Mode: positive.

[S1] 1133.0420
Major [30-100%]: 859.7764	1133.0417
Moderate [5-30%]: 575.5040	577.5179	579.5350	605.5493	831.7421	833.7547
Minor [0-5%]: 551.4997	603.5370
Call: Tentatively CCCCCCCCC=CCCCCCCCC(=O)OCC(COC(=O)CCCCCCCCCCCCCCC)OC(=O)CCCCCCCCCCC(CCCCCC)OC(=O)CCCCCCCCCCCCCCC or a related isomer (C71H134O8, [M+NH4]+). Likely class: Glycerolipids. RT = 11.5 min.
Assigned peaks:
1133.0417 = precursor
859.7764 = C55H103O6+
833.7547 = C53H101O6+
831.7421 = C53H99O6+
Ranked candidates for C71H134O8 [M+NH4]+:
0.36 CCCCCCCCC=CCCCCCCCC(=O)OCC(COC(=O)CCCCCCCCCCCCCCC)OC(=O)CCCCCCCCCCC(CCCCCC)OC(=O)CCCCCCCCCCCCCCC
0.17 CCCCCCCCC=CCCCCCCCC(=O)OCC(COC(=O)CCCCCCCCCCCCCCCCC)OC(=O)CCCCCCCCC(CCCCCC)OC(=O)CCCCCCCCCCCCCCC
0.03 CCCCCCCCC=CCCCCCCCC(=O)OC(COC(=O)CCCCCCCCCCCCCCC)COC(=O)CCCCCCCC(CCCCCCCCC)OC(=O)CCCCCCCCCCCCCCC (in silico)
0.44 other

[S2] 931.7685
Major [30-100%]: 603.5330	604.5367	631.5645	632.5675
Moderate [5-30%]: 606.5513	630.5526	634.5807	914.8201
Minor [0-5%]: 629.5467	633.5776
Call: Composition C59H104NaO6+; not identified further. Likely class: Glycerolipids. This ion alone may not settle the call. RT = 11.5 min.
Assigned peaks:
629.5467 = C39H74NaO4+

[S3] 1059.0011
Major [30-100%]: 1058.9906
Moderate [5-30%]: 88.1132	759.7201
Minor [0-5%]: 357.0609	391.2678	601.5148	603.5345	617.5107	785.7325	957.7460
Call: Ion formula probably C68H132NO6+. RT = 11.5 min

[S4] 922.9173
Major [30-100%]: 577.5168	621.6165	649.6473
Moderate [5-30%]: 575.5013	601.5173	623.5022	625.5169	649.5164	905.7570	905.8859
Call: Ion formula probably C59H120NO5+. RT = 12.0 min

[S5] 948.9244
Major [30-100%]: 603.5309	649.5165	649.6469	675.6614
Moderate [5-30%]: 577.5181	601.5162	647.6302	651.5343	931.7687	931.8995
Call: Ion formula probably C61H122NO5+. RT = 12.0 min.
Assigned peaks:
675.6614 = C45H87O3+
649.6469 = C43H85O3+
647.6302 = C43H83O3+

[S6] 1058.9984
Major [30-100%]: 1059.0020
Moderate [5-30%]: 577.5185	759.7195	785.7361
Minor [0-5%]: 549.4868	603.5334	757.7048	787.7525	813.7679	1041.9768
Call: Ion C68H132NO6+, likely [M+NH4]+ of C68H128O6; structure open. RT = 12.3 min.
Assigned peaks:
1059.0020 = precursor
1041.9768 = C68H129O6+ loss of NH3
813.7679 = C54H101O4+
787.7525 = C52H99O4+
785.7361 = C52H97O4+
759.7195 = C50H95O4+
603.5334 = C39H71O4+

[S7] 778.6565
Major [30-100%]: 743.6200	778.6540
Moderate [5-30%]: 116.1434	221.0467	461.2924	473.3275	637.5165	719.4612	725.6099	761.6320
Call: Mass differences fit NH3 to 761.6320, H2O + NH3 to 743.6200. Low-mass fragments fit 116.1434 C7H18N+. No formula scored well. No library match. RT = 12.3 min

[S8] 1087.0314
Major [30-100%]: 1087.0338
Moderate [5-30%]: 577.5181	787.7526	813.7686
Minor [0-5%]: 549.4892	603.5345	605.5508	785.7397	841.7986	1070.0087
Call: Ion C70H136NO6+, likely [M+NH4]+ of C70H132O6; structure open. Likely class: Glycerolipids. RT = 12.7 min.
Assigned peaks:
1087.0338 = precursor
1070.0087 = C70H133O6+ loss of NH3
813.7686 = C54H101O4+
787.7526 = C52H99O4+
785.7397 = C52H97O4+
605.5508 = C39H73O4+
603.5345 = C39H71O4+

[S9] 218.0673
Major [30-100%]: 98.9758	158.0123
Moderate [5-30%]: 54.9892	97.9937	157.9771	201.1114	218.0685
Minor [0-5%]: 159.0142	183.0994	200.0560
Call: Probably not a sample metabolite as such: calcium adduct ion, CaC5H17NO4Na+. RT = 13.6 min

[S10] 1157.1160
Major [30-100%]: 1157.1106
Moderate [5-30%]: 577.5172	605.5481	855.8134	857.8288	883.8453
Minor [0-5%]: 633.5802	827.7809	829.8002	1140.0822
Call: Ion formula probably C75H146NO6+. RT = 13.9 min.
Assigned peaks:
1157.1106 = precursor
1140.0822 = C75H143O6+ loss of NH3
883.8453 = C59H111O4+
857.8288 = C57H109O4+
855.8134 = C57H107O4+
829.8002 = C55H105O4+
827.7809 = C55H103O4+

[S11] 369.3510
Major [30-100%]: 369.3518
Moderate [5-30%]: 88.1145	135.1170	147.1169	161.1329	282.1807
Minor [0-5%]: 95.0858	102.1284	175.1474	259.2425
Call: Low-mass fragments fit 161.1329 C12H17+, 147.1169 C11H15+, 135.1170 C10H15+, 102.1284 C6H16N+, 95.0858 C7H11+. No formula scored well. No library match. RT = 14.1 min

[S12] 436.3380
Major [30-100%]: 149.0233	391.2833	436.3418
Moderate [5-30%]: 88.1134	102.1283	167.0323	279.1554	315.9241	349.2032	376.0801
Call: Low-mass fragments fit 102.1283 C6H16N+. No formula scored well. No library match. RT = 14.1 min

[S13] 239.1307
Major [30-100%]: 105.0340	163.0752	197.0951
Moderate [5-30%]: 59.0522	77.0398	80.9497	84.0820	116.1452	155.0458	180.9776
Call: No formula scored well. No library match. RT = 16.1 min

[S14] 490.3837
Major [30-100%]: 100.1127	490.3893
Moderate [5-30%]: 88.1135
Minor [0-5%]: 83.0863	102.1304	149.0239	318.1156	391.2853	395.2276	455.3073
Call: Low-mass fragments fit 100.1127 C6H14N+, 83.0863 C6H11+. No formula scored well. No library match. RT = 16.3 min

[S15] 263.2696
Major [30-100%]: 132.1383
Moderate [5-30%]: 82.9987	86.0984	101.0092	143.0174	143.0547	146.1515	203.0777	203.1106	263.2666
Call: Ion formula probably C14H35N2O2+. This ion alone may not settle the call. RT = 17.8 min.
Assigned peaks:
263.2666 = precursor
132.1383 = C7H18NO+ loss of C7H17NO

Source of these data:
Organism: Mus musculus
Run details: treatment: 5% ethanol diet, 10 days; method: positive mode; material: liver tissue (pooled); genotype: Bmal1 knockdown (shBmal1 adenovirus)
Title: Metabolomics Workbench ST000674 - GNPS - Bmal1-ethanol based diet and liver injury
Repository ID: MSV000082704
